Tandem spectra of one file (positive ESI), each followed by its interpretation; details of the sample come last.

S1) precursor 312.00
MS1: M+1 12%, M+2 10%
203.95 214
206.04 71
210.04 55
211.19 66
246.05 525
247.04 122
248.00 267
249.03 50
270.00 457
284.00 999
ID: Reads as inorganic or metal-containing ion. This scan alone may not settle the call. Observed at 3370 s. Energy setting: 35.

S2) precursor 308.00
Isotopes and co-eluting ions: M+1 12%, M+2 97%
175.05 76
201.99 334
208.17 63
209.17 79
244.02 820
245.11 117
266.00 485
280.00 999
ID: Reads as inorganic or metal-containing ion. This scan alone may not settle the call. Observed at 3370 s. Energy setting: 35.

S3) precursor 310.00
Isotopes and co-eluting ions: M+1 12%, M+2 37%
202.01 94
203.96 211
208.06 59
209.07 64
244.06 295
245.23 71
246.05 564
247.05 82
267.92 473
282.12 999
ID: Reads as inorganic or metal-containing ion. This scan alone may not settle the call. Observed at 3371 s. Energy setting: 35.

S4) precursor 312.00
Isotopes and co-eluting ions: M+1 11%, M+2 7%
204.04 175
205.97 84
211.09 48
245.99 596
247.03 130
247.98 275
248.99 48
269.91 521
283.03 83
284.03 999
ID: Reads as inorganic or metal-containing ion. This scan alone may not settle the call. Observed at 3371 s. Energy setting: 35.

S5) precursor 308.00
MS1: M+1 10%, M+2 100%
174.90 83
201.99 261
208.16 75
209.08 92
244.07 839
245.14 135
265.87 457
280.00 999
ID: Reads as inorganic or metal-containing ion. This scan alone may not settle the call. Observed at 3372 s. Energy setting: 35.

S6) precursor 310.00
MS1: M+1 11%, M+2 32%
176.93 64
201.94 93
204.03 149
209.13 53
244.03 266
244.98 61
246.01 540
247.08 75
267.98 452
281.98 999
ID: Reads as inorganic or metal-containing ion. This scan alone may not settle the call. Observed at 3372 s. Energy setting: 35.

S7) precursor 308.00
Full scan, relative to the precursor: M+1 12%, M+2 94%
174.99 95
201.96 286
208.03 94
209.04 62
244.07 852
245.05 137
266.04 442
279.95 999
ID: Reads as inorganic or metal-containing ion. This scan alone may not settle the call. Observed at 3373 s. Energy setting: 35.

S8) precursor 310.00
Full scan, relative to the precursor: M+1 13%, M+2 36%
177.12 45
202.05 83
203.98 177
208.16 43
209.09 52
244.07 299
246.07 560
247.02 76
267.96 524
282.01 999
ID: Reads as inorganic or metal-containing ion. This scan alone may not settle the call. Observed at 3373 s. Energy setting: 35.

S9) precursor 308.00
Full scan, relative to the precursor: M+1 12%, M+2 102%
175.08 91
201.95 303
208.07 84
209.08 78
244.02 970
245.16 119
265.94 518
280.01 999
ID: Reads as inorganic or metal-containing ion. This scan alone may not settle the call. Observed at 3375 s. Energy setting: 35.

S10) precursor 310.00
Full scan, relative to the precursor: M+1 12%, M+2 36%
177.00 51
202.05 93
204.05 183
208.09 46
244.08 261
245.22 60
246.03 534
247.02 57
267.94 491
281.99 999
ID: Reads as inorganic or metal-containing ion. This scan alone may not settle the call. Observed at 3375 s. Energy setting: 35.

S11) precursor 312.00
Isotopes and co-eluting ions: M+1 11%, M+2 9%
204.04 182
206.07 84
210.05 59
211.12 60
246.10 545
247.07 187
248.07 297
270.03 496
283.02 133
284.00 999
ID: Reads as inorganic or metal-containing ion. This scan alone may not settle the call. Observed at 3375 s. Energy setting: 35.

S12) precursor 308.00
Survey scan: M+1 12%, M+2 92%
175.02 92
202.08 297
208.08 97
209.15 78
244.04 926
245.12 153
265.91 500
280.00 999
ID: Reads as inorganic or metal-containing ion. This scan alone may not settle the call. Observed at 3376 s. Energy setting: 35.

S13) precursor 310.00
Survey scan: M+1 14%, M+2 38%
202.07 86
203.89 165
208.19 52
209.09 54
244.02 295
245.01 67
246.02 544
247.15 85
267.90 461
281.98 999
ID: Reads as inorganic or metal-containing ion. Observed at 3376 s. Energy setting: 35.

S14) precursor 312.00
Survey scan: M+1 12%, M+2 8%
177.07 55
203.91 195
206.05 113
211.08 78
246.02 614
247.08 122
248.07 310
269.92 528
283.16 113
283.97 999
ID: Reads as inorganic or metal-containing ion. This scan alone may not settle the call. Observed at 3377 s. Energy setting: 35.

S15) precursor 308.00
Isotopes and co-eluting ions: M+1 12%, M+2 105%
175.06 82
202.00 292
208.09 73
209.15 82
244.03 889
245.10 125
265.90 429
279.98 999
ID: Reads as inorganic or metal-containing ion. This scan alone may not settle the call. Observed at 3378 s. Energy setting: 35.

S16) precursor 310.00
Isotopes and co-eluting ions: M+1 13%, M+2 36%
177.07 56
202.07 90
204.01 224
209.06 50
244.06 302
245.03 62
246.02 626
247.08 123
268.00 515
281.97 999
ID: Reads as inorganic or metal-containing ion. This scan alone may not settle the call. Observed at 3378 s. Energy setting: 35.

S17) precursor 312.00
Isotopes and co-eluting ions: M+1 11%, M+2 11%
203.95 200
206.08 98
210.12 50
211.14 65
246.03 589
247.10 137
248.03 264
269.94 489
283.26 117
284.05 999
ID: Reads as inorganic or metal-containing ion. This scan alone may not settle the call. Observed at 3378 s. Energy setting: 35.

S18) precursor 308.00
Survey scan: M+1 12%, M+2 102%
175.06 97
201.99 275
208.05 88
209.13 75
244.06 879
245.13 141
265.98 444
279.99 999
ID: Reads as inorganic or metal-containing ion. This scan alone may not settle the call. Observed at 3379 s. Energy setting: 35.

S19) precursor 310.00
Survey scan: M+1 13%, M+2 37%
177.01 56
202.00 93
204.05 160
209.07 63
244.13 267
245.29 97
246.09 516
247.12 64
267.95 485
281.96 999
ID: Reads as inorganic or metal-containing ion. This scan alone may not settle the call. Observed at 3379 s. Energy setting: 35.

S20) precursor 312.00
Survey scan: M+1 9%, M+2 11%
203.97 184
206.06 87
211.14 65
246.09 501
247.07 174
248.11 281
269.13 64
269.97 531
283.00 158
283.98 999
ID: Reads as inorganic or metal-containing ion. This scan alone may not settle the call. Observed at 3380 s. Energy setting: 35.

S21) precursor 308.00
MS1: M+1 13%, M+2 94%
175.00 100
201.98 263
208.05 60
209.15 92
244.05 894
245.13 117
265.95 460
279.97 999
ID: Reads as inorganic or metal-containing ion. This scan alone may not settle the call. Observed at 3381 s. Energy setting: 35.

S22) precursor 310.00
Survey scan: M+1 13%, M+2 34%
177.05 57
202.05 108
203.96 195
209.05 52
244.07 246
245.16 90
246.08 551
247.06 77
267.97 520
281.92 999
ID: Reads as inorganic or metal-containing ion. Observed at 3381 s. Energy setting: 35.

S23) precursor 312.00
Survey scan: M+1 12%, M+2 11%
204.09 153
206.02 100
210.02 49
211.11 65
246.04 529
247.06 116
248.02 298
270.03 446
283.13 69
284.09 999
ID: Reads as inorganic or metal-containing ion. This scan alone may not settle the call. Observed at 3381 s. Energy setting: 35.

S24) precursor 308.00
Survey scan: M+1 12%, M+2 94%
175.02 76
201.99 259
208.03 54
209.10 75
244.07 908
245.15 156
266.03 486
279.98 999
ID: Reads as inorganic or metal-containing ion. This scan alone may not settle the call. Observed at 3382 s. Energy setting: 35.

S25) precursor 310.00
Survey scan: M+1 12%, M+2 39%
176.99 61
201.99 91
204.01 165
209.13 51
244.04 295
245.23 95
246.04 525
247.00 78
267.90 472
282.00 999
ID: Reads as inorganic or metal-containing ion. This scan alone may not settle the call. Observed at 3382 s. Energy setting: 35.

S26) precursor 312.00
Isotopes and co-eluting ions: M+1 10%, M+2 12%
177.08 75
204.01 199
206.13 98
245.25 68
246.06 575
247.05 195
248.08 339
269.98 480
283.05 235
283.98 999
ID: Reads as inorganic or metal-containing ion. This scan alone may not settle the call. Observed at 3383 s. Energy setting: 35.

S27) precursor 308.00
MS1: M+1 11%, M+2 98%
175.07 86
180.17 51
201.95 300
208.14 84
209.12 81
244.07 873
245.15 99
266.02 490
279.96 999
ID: Reads as inorganic or metal-containing ion. This scan alone may not settle the call. Observed at 3383 s. Energy setting: 35.

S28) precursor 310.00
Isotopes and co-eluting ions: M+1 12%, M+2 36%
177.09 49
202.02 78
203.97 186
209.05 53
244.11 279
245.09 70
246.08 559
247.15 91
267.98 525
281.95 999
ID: Reads as inorganic or metal-containing ion. Observed at 3384 s. Energy setting: 35.

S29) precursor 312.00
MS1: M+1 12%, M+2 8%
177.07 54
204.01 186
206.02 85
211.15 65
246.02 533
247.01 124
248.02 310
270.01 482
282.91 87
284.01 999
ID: Reads as inorganic or metal-containing ion. This scan alone may not settle the call. Observed at 3384 s. Energy setting: 35.

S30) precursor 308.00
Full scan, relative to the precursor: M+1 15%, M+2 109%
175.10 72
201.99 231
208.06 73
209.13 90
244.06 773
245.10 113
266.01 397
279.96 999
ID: Reads as inorganic or metal-containing ion. This scan alone may not settle the call. Observed at 3385 s. Energy setting: 35.

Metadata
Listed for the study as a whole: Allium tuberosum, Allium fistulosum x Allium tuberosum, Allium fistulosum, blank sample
MS platform: LTQ-FT (Thermo Fisher Scientific)
This injection: tissue: leaf; organism: Allium fistulosum; cultivar: Nissatonegi
Project: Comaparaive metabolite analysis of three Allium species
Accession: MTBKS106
